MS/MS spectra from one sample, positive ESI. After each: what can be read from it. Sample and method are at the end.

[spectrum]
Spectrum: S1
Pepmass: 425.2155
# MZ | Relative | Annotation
101.0593 | 23 | C5H9O2+
109.1031 | 25 | 
123.0436 | 100 | 
123.0816 | 61 | 
137.0576 | 32 | 
149.0950 | 31 | C8H14NaO+
165.0534 | 37 | C7H10NaO3+
169.0889 | 29 | 
171.0374 | 25 | 
177.0888 | 24 | C9H14NaO2+
179.0693 | 21 | C8H12NaO3+
179.1042 | 27 | C9H16NaO2+
181.0839 | 68 | C8H14NaO3+
185.9785 | 21 | 
193.0844 | 46 | C9H14NaO3+
197.0766 | 36 | 
199.0639 | 30 | 
207.1010 | 22 | C10H16NaO3+
209.0802 | 56 | 
223.0948 | 50 | C10H16NaO4+
235.1319 | 23 | C12H20NaO3+
237.1061 | 42 | 
253.1377 | 24 | 
263.1267 | 29 | C13H20NaO4+
293.1360 | 21 | C14H22NaO5+
295.1523 | 27 | C14H24NaO5+
310.3091 | 56 | 
423.1990 | 37 | 
Interpretation: Best ion formula, uncertain: C20H34NaO8+. This spectrum alone may not be enough to confirm it. RT = 7.5 min

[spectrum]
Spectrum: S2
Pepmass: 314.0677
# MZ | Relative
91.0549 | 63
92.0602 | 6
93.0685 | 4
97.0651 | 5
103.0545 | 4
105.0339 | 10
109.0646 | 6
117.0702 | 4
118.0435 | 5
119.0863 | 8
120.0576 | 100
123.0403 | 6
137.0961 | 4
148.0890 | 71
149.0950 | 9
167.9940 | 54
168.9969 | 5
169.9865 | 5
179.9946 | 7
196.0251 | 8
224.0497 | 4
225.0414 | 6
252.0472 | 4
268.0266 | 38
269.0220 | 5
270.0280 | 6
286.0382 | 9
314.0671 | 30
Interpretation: Losses from the precursor: C2H6O to 268.0266. By mass alone: 91.0549 C7H7+. Possible markers: 91.0549 (benzyl or tropylium). RT = 6.6 min

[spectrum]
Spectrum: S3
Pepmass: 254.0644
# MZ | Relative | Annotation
91.0549 | 10 | C7H7+
104.0488 | 2 | 
105.0329 | 5 | 
109.1025 | 5 | 
123.0810 | 4 | 
136.0220 | 5 | C7H6NS+
137.0959 | 4 | 
139.0088 | 2 | 
148.0219 | 52 | C8H6NS+
149.0254 | 4 | 
172.9923 | 2 | 
174.0351 | 3 | 
193.0885 | 6 | 
223.0407 | 3 | 
224.0533 | 43 | C14H10NS+ loss of CH2O
225.0607 | 93 | C14H11NS+•
226.0677 | 31 | 
227.0605 | 6 | 
235.0445 | 3 | 
236.0527 | 37 | 
237.0571 | 5 | 
238.0547 | 2 | 
254.0645 | 100 | C15H12NOS+ (precursor)
Interpretation: Ion C15H12NOS+, likely [M+H]+ of C15H11NOS; structure open. RT = 7.0 min.
Chance of each structure for C15H11NOS [M+H]+: 2-(1,3-benzothiazol-2-yl)-2-phenylacetaldehyde, O=CC(c1ccccc1)c1nc2ccccc2s1 0.45; 2-[(2R,3S)-3-phenyloxiran-2-yl]-1,3-benzothiazole, c1ccc(C2OC2c2nc3ccccc3s2)cc1 0.16; 2-(2-phenyloxiran-2-yl)-1,3-benzothiazole, c1ccc(C2(c3nc4ccccc4s3)CO2)cc1 0.10; something else 0.29

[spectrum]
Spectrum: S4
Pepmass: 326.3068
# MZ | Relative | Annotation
67.0568 | 4 | 
81.0707 | 8 | C6H9+
83.0857 | 5 | C6H11+
91.0549 | 4 | 
95.0865 | 20 | C7H11+
96.0891 | 5 | 
99.0431 | 3 | 
109.0663 | 4 | C7H9O+
109.1005 | 13 | 
121.0650 | 8 | C8H9O+
121.1031 | 4 | 
123.0418 | 7 | 
123.0826 | 9 | 
123.1170 | 15 | C9H15+
137.0591 | 6 | 
139.0796 | 6 | 
161.0979 | 4 | 
165.0561 | 4 | 
165.0888 | 4 | 
169.0170 | 4 | 
179.0700 | 5 | 
181.0838 | 6 | 
209.0766 | 6 | 
237.1112 | 5 | 
252.2693 | 100 | C17H34N+ loss of C3H6O2
253.2692 | 21 | 
310.3033 | 3 | 
326.3073 | 5 | C20H40NO2+ (precursor)
Interpretation: Best ion formula, uncertain: C20H40NO2+. This spectrum alone may not be enough to confirm it. RT = 7.4 min

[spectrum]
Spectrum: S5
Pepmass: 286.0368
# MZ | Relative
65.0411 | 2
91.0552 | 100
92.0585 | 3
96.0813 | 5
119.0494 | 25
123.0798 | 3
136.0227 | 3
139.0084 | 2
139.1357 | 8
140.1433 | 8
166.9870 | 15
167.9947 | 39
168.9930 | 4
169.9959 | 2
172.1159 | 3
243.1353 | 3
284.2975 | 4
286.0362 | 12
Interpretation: By mass alone: 96.0813 C6H10N+. RT = 6.8 min

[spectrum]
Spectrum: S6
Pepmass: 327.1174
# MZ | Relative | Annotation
136.0217 | 2 | 
219.0919 | 4 | C15H11N2+
224.0534 | 29 | C14H10NS+
225.0564 | 5 | 
236.0542 | 6 | C15H10NS+ loss of C3H9NO2
253.0802 | 100 | C15H13N2S+ loss of C3H6O2
254.0835 | 19 | 
255.0779 | 4 | 
327.1160 | 5 | C18H19N2O2S+ (precursor)
Interpretation: Tentatively CCOC(=O)C(Cc1ccccc1)Nc1nc2ccccc2s1 (C18H18N2O2S, [M+H]+). Likely class: Carboxylic acids and derivatives. RT = 6.6 min.
Chance of each structure for C18H18N2O2S [M+H]+: CCOC(=O)C(Cc1ccccc1)Nc1nc2ccccc2s1 0.67; something else 0.33

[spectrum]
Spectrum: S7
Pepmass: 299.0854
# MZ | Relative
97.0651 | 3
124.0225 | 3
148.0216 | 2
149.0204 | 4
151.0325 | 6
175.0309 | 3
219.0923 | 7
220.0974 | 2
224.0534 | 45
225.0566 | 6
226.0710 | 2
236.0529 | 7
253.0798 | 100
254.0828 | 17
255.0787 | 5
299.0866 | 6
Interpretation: Losses from the precursor: CH2O2 to 253.0798, C2H5NO2 to 224.0534. Candidate ion formulas, none certain: C16H15N2O2S+ (score 0.83, explains 71%). Top candidate: [M+H]+ of C16H14N2O2S. Under C16H15N2O2S+: peaks explained: 253.0798 C15H13N2S+, 236.0529 C15H10NS+, 224.0534 C14H10NS+, 219.0923 C15H11N2+, 151.0325 C7H7N2S+. RT = 5.2 min

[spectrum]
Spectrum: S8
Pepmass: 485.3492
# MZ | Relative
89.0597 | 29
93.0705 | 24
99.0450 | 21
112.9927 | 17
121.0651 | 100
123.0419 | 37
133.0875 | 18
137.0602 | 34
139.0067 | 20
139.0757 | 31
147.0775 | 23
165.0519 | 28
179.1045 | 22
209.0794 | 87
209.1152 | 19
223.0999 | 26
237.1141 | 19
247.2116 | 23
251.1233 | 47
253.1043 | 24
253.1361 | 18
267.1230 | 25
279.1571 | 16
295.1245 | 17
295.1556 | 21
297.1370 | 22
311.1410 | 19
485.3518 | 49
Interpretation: Best ion formula, uncertain: C27H49O7+. This spectrum alone may not be enough to confirm it. RT = 7.6 min

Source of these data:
Source given for the study: food metagenome
Acquired on: maXis
Preparation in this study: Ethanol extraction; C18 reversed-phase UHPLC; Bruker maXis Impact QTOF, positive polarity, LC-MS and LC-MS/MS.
Extract: ethanol
Food: Green fried plaintain
Material: food
Method: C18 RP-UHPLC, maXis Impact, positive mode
Setting: Amazon food
Project: UrbanizationGradient Foods
Tags: food, amazon
